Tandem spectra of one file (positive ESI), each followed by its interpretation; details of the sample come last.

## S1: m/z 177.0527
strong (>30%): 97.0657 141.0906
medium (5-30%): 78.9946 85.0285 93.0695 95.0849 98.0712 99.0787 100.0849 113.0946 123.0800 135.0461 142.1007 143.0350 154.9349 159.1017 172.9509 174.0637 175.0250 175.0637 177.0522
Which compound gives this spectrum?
Fragments with one fitting formula: 93.0695 C7H9+, 85.0285 C4H5O2+. No formula scored well. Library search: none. RT 1.0 min.

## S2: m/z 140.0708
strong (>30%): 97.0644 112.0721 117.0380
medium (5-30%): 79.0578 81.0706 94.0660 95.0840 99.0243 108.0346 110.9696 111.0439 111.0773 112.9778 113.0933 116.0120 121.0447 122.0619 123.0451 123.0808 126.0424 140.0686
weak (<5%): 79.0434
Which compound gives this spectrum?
Ion formula C7H10NO2+; adduct and structure open. RT 1.0 min.

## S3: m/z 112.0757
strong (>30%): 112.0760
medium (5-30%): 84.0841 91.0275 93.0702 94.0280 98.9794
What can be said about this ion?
Ion formula C6H10NO+; adduct and structure open. RT 1.1 min.
